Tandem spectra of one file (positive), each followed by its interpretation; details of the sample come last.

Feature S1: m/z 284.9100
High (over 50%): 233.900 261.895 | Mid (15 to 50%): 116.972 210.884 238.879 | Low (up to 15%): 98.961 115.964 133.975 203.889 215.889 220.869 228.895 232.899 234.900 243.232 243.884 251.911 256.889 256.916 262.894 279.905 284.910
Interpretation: Reads as inorganic or metal-containing ion. Retention 518 s.

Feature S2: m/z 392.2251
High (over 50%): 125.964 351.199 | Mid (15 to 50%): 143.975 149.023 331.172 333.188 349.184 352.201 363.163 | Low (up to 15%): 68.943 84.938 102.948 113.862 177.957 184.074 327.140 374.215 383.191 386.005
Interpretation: Candidate ion formulas, none certain: C22H34NO3S+ 0.91. The first would be C22H33NO3S as [M+H]+. If C22H34NO3S+: fragments: 374.215 C22H32NO2S+, 351.199 C20H31O3S+, 349.184 C20H29O3S+, 333.188 C20H29O2S+, 331.172 C20H27O2S+, 149.023 C8H5O3+, 143.975 C4H2NO3S+, 125.964 C4NO2S+. Retention 530 s.

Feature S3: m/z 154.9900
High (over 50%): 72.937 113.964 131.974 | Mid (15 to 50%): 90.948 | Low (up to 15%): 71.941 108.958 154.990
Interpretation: Reads as inorganic or metal-containing ion. Retention 542 s.

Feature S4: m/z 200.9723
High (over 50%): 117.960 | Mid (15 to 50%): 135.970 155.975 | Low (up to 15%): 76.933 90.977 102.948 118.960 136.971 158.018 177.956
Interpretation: Reads as inorganic or metal-containing ion. Retention 545 s.

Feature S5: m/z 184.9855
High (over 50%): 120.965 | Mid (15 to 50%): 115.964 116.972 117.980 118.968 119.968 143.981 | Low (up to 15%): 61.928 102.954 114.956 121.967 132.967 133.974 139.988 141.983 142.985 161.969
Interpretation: Reads as inorganic or metal-containing ion. This scan alone may not settle the call. Retention 540 s.

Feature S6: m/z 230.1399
High (over 50%): 230.141 [C12H16N5+ precursor] | Mid (15 to 50%): 148.087 [C8H10N3+ (loss of C4H6N2)] | Low (up to 15%): 58.066 [C3H8N+] 189.114 [C10H13N4+ (loss of C2H3N)] 211.126
Interpretation: C12H16N5+; most likely C12H15N5 as [M+H]+. No structure assigned. Retention 538 s.

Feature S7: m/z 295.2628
High (over 50%): 69.070 [C5H9+] 81.070 [C6H9+] 83.086 [C6H11+] 95.086 [C7H11+] 97.101 [C7H13+] 109.101 [C8H13+] 245.226 [C18H29+ (loss of CH6O2)] 263.237 [C18H31O+ (loss of CH4O)] | Mid (15 to 50%): 57.070 [C4H9+] 67.055 [C5H7+] 93.070 [C7H9+] 107.086 [C8H11+] 119.086 [C9H11+] 121.101 [C9H13+] 123.117 [C9H15+] 133.101 [C10H13+] 135.117 [C10H15+] 147.117 [C11H15+] 149.133 [C11H17+] 161.132 [C12H17+] 163.148 [C12H19+] 175.148
Interpretation: A weak lead: FA 18:1;O methyl ester, C19H36O3, [M+H-H2O]+. Retention 528 s.

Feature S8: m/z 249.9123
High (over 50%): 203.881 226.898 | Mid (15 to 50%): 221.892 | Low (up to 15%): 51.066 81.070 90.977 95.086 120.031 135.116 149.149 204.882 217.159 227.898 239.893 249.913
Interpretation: Reads as inorganic or metal-containing ion. Retention 522 s.

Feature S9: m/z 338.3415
High (over 50%): 57.070 [C4H9+] 69.070 [C5H9+] 83.086 [C6H11+] 95.086 [C7H11+] 97.101 [C7H13+] 338.342 [C22H44NO+ precursor] | Mid (15 to 50%): 55.055 [C4H7+] 71.086 [C5H11+] 81.070 [C6H9+] 85.101 [C6H13+] 93.070 [C7H9+] 97.065 [C6H9O+] 107.085 [C8H11+] 109.101 [C8H13+] 111.081 [C7H11O+] 111.117 [C8H15+] 114.091 [C6H12NO+] 121.101 [C9H13+] 135.117 [C10H15+] 149.132 [C11H17+] 303.304 [C22H39+ (loss of H2O + NH3)] 321.315 [C22H41O+ (loss of NH3)]
Interpretation: C22H44NO+; most likely C22H43NO as [M+H]+. No structure assigned. Retention 539 s.

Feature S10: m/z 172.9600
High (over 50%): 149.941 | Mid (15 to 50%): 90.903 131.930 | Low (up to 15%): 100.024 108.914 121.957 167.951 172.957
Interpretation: Reads as inorganic or metal-containing ion. Retention 544 s.

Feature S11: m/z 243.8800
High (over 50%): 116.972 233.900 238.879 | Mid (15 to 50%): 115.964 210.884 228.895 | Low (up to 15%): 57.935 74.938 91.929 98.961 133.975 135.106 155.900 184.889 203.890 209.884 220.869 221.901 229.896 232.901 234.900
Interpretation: Reads as inorganic or metal-containing ion. Retention 547 s.

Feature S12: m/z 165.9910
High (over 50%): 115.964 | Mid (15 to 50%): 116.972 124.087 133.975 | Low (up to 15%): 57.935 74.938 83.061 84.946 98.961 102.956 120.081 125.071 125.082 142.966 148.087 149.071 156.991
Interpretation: Reads as inorganic or metal-containing ion. Retention 543 s.

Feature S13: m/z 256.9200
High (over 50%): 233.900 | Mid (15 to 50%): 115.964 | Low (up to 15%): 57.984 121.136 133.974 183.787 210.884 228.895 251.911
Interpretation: Reads as inorganic or metal-containing ion. Retention 517 s.

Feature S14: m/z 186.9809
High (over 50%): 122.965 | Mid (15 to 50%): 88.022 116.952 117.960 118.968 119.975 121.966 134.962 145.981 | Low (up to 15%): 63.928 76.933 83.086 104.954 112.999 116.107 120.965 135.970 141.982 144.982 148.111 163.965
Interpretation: Reads as inorganic or metal-containing ion. Retention 540 s.

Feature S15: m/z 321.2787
High (over 50%): 81.070 [C6H9+] 95.086 [C7H11+] | Mid (15 to 50%): 67.055 [C5H7+] 69.070 [C5H9+] 83.086 [C6H11+] 107.086 [C8H11+] 109.101 [C8H13+] 121.101 [C9H13+] 123.117 [C9H15+] 321.278 [C21H37O2+ precursor] | Low (up to 15%): 55.055 [C4H7+] 93.070 [C7H9+] 96.089 97.102 [C7H13+] 131.086 [C10H11+] 135.117 [C10H15+] 137.132 [C10H17+] 163.112 [C11H15O+] 173.133 [C13H17+] 177.127 [C12H17O+] 184.889 187.148
Interpretation: A weak lead: FA 20:2;O methyl ester, C21H38O3, [M+H-H2O]+. Retention 539 s.

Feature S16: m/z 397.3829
High (over 50%): 115.964 135.117 [C10H15+] 147.117 [C11H15+] 161.133 [C12H17+] 397.383 [C29H49+ precursor] | Mid (15 to 50%): 57.070 [C4H9+] 69.070 [C5H9+] 81.070 [C6H9+] 95.086 [C7H11+] 107.086 [C8H11+] 109.101 [C8H13+] 121.101 [C9H13+] 123.117 [C9H15+] 133.974 149.133 [C11H17+] 333.826 379.310 | Low (up to 15%): 71.086 [C5H11+] 97.101 [C7H13+] 119.086 [C9H11+] 189.163 [C14H21+] 203.180 [C15H23+]
Interpretation: Tentative composition C29H49+. Retention 536 s.

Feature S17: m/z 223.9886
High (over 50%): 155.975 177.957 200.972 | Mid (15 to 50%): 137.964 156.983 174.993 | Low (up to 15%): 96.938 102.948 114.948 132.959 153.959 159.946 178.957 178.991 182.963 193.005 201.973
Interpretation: Reads as inorganic or metal-containing ion. Retention 517 s.

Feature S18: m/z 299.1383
High (over 50%): 299.139 [C17H19N2O3+ precursor] | Low (up to 15%): 90.977 211.124 [C14H15N2+ (loss of C3H4O3)] 212.131 [C14H16N2+•] 225.102 [C14H13N2O+ (loss of C3H6O2)] 234.899 235.896 239.118 [C15H15N2O+ (loss of C2H4O2)] 240.126 [C15H16N2O+•] 271.144 [C16H19N2O2+ (loss of CO)]
Interpretation: Tentative composition C17H19N2O3+. This scan alone may not settle the call. Retention 524 s.
Structure candidates for C17H18N2O3 [M+H]+, most likely first: COC(=O)c1ccc(C=C2N=C3CCCCCN3C2=O)cc1: 5%; CC#Cc1ccc(C2C(=O)N3CCCCN3C2=O)c(OC)c1: 4%; CN(C)c1ccc2c(c1)CCC(=O)C1=C2NC(C(=O)O)C=C1: 3%; something else: 88%

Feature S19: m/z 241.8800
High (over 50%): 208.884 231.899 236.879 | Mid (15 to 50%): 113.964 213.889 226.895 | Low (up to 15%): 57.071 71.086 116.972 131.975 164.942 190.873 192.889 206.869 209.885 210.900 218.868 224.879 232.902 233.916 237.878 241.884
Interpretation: Reads as inorganic or metal-containing ion. Retention 547 s.

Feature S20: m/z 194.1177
High (over 50%): 135.044 [C8H7O2+ (loss of C3H9N)] 194.117 [C11H16NO2+ precursor] | Mid (15 to 50%): 58.066 [C3H8N+] 111.968 | Low (up to 15%): 69.045 70.942 107.049 [C7H7O+ (loss of C4H9NO)] 112.967 124.087 129.979 130.977 135.091 136.047 151.097 152.082 152.118 152.996 177.079
Interpretation: The ion is C11H16NO2+. This scan alone may not settle the call. Retention 545 s.
Structure candidates for C11H16NO2 [M]+, most likely first: (4-carboxyphenyl)methyl-trimethylazanium, C[N+](C)(C)Cc1ccc(C(=O)O)cc1: 47%; something else: 53%

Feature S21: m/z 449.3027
High (over 50%): 155.011 [C3H8O5P+] 183.042 [C5H12O5P+] | Mid (15 to 50%): 98.984 [H4O4P+]
Interpretation: Tentative composition C23H46O6P+. This scan alone may not settle the call. Retention 527 s.

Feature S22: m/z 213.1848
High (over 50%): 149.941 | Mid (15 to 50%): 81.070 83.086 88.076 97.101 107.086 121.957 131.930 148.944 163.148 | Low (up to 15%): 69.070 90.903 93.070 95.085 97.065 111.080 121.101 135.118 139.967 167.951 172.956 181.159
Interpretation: The ion is C13H25O2+. Some main peaks are unassigned, so the spectrum may be mixed. Retention 531 s.

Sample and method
Species: Mus musculus
Acquired on: Q Exactive
Method: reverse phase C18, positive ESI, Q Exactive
Extract: methanol-water (1:1)
Material: ileum
Title: ABX 3D Mouse Plates 1-16
Keywords: 3DMouse
